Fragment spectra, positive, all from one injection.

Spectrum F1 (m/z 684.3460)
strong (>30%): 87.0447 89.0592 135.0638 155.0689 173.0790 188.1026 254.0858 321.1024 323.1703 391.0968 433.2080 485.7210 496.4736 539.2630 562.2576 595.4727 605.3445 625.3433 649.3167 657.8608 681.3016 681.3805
The ion is C30H54NO16+. This scan alone may not settle the call. tR 4.2 min.

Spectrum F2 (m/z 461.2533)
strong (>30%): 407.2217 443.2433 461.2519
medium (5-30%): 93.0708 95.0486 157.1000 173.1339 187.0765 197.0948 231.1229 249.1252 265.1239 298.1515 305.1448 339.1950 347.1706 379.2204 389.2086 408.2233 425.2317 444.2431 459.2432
Fragments: 443.2433 C26H35O6+, 407.2217 C26H31O4+. Best ion formula, uncertain: C26H37O7+. tR 4.2 min.

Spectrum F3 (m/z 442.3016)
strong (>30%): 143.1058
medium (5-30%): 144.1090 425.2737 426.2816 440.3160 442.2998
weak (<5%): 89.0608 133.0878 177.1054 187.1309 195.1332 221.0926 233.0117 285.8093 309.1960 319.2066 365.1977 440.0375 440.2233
Best ion formula, uncertain: C20H44NO9+. Another ion of the same compound would help confirm this. tR 4.2 min.

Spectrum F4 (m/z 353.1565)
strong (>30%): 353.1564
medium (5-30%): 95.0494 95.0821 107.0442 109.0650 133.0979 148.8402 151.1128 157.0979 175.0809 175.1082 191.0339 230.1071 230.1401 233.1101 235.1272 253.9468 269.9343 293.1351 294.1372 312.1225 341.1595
Best ion formula, uncertain: C16H26NaO7+. tR 4.2 min.

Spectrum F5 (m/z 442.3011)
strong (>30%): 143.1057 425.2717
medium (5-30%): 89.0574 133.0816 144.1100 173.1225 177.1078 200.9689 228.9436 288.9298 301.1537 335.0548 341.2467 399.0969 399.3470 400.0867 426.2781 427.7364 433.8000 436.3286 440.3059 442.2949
[M+NH4]+ of C20H40O9; best candidate, uncertain: CCCCCC(=O)OCCOCCOCCOCCOCCOCCOCCO. This scan alone may not settle the call. tR 4.2 min.
Candidates for C20H40O9 [M+NH4]+, with the chance of each: CCCCCC(=O)OCCOCCOCCOCCOCCOCCOCCO: 67% | something else: 33%

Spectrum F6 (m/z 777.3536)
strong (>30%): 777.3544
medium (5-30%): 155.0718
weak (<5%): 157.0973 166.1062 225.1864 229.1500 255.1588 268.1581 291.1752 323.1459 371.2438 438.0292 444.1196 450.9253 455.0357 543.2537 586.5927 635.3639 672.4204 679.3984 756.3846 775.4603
Best ion formula, uncertain: C34H58NaO18+. Another ion of the same compound would help confirm this. tR 4.2 min.

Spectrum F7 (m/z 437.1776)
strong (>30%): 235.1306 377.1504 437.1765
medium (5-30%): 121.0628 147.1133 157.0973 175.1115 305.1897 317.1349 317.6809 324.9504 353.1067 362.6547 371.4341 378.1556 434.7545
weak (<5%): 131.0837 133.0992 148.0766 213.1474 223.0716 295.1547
Best ion formula, uncertain: C20H30NaO9+. tR 4.2 min.

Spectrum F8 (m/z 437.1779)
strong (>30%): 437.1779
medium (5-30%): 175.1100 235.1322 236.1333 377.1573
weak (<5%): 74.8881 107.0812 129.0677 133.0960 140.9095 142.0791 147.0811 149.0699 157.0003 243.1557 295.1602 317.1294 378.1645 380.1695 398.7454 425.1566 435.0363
Main product ions: 235.1322 C14H19O3+, 175.1100 C10H16NaO+, 147.0811 C10H11O+. Best ion formula, uncertain: C20H30NaO9+. tR 4.2 min.

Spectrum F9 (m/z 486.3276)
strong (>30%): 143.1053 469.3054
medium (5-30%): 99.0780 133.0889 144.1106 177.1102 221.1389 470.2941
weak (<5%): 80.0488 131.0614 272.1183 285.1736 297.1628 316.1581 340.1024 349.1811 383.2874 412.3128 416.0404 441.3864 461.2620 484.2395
Best ion formula, uncertain: C22H48NO10+. Another ion of the same compound would help confirm this. tR 4.3 min.

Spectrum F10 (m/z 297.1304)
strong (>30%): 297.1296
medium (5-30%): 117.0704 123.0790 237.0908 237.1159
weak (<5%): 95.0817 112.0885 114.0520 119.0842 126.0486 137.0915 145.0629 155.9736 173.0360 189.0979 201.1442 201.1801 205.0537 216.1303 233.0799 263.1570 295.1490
Best ion formula, uncertain: C13H22NaO6+. This scan alone may not settle the call. tR 4.3 min.

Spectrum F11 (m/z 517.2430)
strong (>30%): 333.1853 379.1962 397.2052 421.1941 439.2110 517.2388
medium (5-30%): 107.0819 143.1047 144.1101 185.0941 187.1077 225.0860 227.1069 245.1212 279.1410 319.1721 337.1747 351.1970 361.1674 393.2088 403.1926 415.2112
The ion is C28H37O9+. This scan alone may not settle the call. tR 4.3 min.

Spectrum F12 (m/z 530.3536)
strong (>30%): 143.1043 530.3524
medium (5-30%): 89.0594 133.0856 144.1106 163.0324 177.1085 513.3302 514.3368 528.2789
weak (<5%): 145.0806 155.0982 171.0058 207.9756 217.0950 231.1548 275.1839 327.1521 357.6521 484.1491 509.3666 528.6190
The ion is C24H52NO11+. This scan alone may not settle the call. Some main peaks are unassigned, so the spectrum may be mixed. tR 4.3 min.

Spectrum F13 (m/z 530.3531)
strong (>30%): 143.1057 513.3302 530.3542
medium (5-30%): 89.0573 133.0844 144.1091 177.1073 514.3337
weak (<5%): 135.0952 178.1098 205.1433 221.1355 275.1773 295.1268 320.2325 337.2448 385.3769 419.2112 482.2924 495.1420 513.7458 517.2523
C24H52NO11+; most likely C24H48O11 as [M+NH4]+. No structure assigned. This scan alone may not settle the call. tR 4.3 min.
Candidates for C24H48O11 [M+NH4]+, with the chance of each: CCCCCC(=O)OCCOCCOCCOCCOCCOCCOCCOCCOCCO: 39% | CCC(C)CC(=O)OCCOCCOCCOCCOCCOCCOCCOCCOCCO (in silico): 6% | something else: 55%

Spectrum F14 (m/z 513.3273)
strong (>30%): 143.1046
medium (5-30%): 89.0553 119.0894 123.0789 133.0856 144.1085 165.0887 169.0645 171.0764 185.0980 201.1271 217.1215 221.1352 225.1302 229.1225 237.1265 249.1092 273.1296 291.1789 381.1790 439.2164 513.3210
Best ion formula, uncertain: C24H49O11+. Some main peaks are unassigned, so the spectrum may be mixed. tR 4.3 min.

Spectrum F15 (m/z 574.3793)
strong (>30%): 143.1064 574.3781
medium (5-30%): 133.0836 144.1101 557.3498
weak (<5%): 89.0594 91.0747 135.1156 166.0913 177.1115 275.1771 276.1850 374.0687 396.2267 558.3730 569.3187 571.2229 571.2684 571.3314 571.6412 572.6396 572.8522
Best ion formula, uncertain: C26H56NO12+. tR 4.3 min.

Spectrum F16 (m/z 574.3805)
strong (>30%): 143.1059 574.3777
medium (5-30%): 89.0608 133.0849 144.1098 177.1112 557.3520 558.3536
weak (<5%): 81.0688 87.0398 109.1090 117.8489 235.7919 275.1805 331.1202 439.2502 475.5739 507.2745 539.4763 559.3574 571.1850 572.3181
[M+NH4]+ of C26H52O12; best candidate, uncertain: CCCCCC(=O)OCCOCCOCCOCCOCCOCCOCCOCCOCCOCCO. Class: Fatty Acyls. tR 4.3 min.
Candidates for C26H52O12 [M+NH4]+, with the chance of each: CCCCCC(=O)OCCOCCOCCOCCOCCOCCOCCOCCOCCOCCO: 67% | CCC(C)(C)C(=O)OCCOCCOCCOCCOCCOCCOCCOCCOCCOCCO: 4% | something else: 29%

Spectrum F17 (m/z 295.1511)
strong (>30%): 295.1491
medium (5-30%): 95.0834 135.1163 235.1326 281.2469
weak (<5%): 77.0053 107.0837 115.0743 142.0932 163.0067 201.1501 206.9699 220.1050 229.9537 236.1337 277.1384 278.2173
Best ion formula, uncertain: C14H24NaO5+. tR 4.3 min.
Candidates for C14H24O5 [M+Na]+, with the chance of each: Cladospolide G, CC(=O)OC(C)CCCCCCC1OC(=O)CC1O: 11% | something else: 89%

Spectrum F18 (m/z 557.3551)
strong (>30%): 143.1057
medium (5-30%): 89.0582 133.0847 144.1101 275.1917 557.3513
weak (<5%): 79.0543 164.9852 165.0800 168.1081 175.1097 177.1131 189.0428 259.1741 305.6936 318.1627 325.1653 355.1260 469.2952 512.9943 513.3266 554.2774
Best ion formula, uncertain: C26H53O12+. tR 4.3 min.

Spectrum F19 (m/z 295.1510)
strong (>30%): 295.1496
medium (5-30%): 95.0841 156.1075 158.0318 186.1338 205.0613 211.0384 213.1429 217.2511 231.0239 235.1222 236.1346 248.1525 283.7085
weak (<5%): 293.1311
Best ion formula, uncertain: C14H24NaO5+. This scan alone may not settle the call. tR 4.4 min.

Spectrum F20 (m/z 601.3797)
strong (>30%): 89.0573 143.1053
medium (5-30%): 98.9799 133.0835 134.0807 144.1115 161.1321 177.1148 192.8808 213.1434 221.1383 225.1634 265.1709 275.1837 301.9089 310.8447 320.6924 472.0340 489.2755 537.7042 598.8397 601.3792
Main product ions: 225.1634 C17H21+, 143.1053 C8H15O2+. Best ion formula, uncertain: C28H57O13+. tR 4.4 min.

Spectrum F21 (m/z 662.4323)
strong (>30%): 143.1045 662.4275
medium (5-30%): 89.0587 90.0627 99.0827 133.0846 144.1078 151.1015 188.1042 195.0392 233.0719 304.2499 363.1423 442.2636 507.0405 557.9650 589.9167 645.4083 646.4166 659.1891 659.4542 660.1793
Main product ions: 645.4083 C30H61O14+, 442.2636 C19H40NO10+, 89.0587 C4H9O2+. Best ion formula, uncertain: C30H64NO14+. tR 4.4 min.

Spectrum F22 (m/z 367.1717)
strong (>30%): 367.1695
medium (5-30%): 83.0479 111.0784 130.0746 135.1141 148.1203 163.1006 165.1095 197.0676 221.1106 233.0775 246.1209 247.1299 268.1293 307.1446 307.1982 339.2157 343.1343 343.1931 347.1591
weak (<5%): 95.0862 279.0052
Best ion formula, uncertain: C17H28NaO7+. This scan alone may not settle the call. tR 4.4 min.

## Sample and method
Organism or sample type: Homo sapiens
MS platform: maXis
Study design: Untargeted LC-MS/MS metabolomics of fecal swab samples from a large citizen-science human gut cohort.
Clinical group: healthy
Extract: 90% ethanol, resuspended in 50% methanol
Material: feces
Study: AmericanGut3K dataset
Accession: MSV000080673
